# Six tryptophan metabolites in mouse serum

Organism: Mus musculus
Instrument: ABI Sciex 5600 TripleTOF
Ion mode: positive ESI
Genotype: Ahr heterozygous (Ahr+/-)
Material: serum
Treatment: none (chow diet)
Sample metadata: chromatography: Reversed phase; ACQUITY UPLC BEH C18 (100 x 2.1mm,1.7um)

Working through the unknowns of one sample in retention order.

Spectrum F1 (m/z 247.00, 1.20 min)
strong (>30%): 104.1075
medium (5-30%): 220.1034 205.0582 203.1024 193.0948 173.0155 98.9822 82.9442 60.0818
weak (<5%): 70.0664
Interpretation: Likely inorganic or metal-containing ion. A better scan would help confirm this. (p = 0.78)

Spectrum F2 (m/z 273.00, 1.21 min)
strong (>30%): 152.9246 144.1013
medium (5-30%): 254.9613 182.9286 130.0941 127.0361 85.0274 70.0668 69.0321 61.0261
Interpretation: Likely inorganic or metal-containing ion. A better scan would help confirm this. (p = 0.78)

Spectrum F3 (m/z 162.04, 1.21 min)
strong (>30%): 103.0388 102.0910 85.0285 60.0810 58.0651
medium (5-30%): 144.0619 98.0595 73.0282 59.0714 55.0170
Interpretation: Low-mass fragments fit 103.0388 C4H7O3+, 85.0285 C4H5O2+, 73.0282 C3H5O2+, 58.0651 C3H8N+. Often a marker: 85.0285 (the acylcarnitine marker); isomers are possible. No formula scored well. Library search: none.

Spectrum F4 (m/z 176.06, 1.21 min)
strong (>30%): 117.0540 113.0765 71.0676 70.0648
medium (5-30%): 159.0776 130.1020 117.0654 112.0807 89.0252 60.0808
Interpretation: Likely inorganic or metal-containing ion. A better scan would help confirm this. (p = 0.78)

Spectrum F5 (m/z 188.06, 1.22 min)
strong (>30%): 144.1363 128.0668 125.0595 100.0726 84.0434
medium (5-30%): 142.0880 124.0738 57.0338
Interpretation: Likely inorganic or metal-containing ion. A better scan would help confirm this. (p = 0.78)

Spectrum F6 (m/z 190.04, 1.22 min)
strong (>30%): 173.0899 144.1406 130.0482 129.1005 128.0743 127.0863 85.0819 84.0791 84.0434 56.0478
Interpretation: Likely inorganic or metal-containing ion. A better scan would help confirm this. (p = 0.78)

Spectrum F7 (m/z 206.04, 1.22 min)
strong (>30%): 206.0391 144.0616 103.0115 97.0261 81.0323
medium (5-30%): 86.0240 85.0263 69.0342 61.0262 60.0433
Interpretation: Likely inorganic or metal-containing ion. A better scan would help confirm this. (p = 0.78) The spectrum may be mixed.

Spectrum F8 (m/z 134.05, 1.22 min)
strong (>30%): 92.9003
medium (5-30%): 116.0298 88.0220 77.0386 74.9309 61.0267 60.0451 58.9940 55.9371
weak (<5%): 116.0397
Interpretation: Likely inorganic or metal-containing ion. A better scan would help confirm this. (p = 0.78)

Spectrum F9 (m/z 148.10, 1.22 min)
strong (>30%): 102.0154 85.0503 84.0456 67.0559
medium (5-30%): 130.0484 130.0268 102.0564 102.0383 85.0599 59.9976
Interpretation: Likely inorganic or metal-containing ion. A better scan would help confirm this. (p = 0.78)

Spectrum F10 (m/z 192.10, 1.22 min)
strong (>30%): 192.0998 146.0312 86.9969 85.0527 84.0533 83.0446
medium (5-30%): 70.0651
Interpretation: Likely inorganic or metal-containing ion. A better scan would help confirm this. (p = 0.78)

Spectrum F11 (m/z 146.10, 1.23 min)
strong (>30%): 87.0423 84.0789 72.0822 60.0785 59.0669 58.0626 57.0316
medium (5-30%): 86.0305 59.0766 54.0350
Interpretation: Likely inorganic or metal-containing ion. A better scan would help confirm this. (p = 0.78)

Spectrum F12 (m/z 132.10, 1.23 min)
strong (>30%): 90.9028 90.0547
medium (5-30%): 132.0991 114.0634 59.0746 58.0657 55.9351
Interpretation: Low-mass fragments fit 90.0547 C3H8NO2+. No formula scored well. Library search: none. The spectrum may be mixed.

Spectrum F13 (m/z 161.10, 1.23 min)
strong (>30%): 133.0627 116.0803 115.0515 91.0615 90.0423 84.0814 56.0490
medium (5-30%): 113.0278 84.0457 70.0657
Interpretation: Likely inorganic or metal-containing ion. A better scan would help confirm this. (p = 0.78)

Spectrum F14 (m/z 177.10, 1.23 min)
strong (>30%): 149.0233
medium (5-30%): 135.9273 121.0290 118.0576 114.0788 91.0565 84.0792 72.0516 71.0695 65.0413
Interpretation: Likely inorganic or metal-containing ion. A better scan would help confirm this. (p = 0.78)

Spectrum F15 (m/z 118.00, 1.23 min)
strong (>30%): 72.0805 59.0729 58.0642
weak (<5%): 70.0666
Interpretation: Likely inorganic or metal-containing ion. A better scan would help confirm this. (p = 0.78)

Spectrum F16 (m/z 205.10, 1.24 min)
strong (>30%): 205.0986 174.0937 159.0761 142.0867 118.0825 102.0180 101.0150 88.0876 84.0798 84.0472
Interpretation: Likely inorganic or metal-containing ion. A better scan would help confirm this. (p = 0.78)

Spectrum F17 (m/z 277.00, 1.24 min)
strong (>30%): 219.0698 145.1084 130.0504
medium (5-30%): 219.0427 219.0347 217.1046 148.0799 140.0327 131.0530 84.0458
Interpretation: Likely inorganic or metal-containing ion. A better scan would help confirm this. (p = 0.78)

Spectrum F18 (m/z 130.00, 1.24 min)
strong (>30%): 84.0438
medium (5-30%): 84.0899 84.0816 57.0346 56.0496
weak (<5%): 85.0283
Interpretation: Likely inorganic or metal-containing ion. A better scan would help confirm this. (p = 0.78)

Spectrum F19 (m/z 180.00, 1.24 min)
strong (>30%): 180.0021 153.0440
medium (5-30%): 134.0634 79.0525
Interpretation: Likely inorganic or metal-containing ion. A better scan would help confirm this. (p = 0.78)

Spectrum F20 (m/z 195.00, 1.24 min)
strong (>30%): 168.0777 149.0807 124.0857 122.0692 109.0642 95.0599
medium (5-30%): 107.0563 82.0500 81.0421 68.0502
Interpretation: No formula scored well. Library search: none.

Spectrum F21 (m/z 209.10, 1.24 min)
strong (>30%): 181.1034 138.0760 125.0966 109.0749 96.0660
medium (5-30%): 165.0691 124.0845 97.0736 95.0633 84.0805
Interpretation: Likely inorganic or metal-containing ion. A better scan would help confirm this. (p = 0.78)

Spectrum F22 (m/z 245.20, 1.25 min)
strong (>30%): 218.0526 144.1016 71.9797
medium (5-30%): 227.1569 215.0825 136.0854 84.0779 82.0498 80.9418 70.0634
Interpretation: Likely inorganic or metal-containing ion. A better scan would help confirm this. (p = 0.78)

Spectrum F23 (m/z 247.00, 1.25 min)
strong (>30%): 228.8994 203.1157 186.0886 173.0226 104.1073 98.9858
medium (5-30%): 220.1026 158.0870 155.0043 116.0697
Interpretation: Likely inorganic or metal-containing ion. A better scan would help confirm this. (p = 0.78)

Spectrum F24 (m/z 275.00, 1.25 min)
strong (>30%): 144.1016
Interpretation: Likely inorganic or metal-containing ion. A better scan would help confirm this. (p = 0.78)

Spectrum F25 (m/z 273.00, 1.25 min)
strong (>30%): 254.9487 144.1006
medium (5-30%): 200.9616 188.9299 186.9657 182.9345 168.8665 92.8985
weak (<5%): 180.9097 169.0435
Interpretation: Likely inorganic or metal-containing ion. A better scan would help confirm this. (p = 0.78)

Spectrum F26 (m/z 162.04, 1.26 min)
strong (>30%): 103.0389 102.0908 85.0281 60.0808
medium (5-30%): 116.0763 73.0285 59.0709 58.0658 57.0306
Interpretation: Low-mass fragments fit 103.0389 C4H7O3+, 85.0281 C4H5O2+, 73.0285 C3H5O2+. Often a marker: 85.0281 (the acylcarnitine marker); isomers are possible. No formula scored well. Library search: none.

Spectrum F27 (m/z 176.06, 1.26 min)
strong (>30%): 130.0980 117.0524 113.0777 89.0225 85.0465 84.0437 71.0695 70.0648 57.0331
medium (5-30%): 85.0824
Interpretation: Likely inorganic or metal-containing ion. A better scan would help confirm this. (p = 0.78)

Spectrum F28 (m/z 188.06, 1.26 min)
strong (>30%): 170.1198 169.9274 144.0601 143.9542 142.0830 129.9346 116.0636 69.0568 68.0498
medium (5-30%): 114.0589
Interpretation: Likely inorganic or metal-containing ion. A better scan would help confirm this. (p = 0.78)

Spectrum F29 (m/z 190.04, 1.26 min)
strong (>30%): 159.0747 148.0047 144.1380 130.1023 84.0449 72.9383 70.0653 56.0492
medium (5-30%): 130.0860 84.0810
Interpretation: Likely inorganic or metal-containing ion. A better scan would help confirm this. (p = 0.78)

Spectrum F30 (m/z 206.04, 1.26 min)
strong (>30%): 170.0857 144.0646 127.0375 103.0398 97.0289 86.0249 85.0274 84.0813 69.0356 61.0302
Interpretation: Likely inorganic or metal-containing ion. A better scan would help confirm this. (p = 0.78) The spectrum may be mixed.

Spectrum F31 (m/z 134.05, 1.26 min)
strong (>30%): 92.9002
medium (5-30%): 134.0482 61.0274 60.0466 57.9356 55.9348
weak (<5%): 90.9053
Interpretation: Likely inorganic or metal-containing ion. A better scan would help confirm this. (p = 0.78)

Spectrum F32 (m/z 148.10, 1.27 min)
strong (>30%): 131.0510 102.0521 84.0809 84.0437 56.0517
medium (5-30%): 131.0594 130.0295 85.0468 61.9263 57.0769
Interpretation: Likely inorganic or metal-containing ion. A better scan would help confirm this. (p = 0.78)

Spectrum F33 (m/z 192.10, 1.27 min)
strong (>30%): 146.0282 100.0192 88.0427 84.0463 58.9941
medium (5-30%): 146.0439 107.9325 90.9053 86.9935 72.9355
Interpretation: Likely inorganic or metal-containing ion. A better scan would help confirm this. (p = 0.78)

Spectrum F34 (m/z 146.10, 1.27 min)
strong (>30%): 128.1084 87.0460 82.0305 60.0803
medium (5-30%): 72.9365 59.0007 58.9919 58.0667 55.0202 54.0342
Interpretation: Likely inorganic or metal-containing ion. A better scan would help confirm this. (p = 0.78)
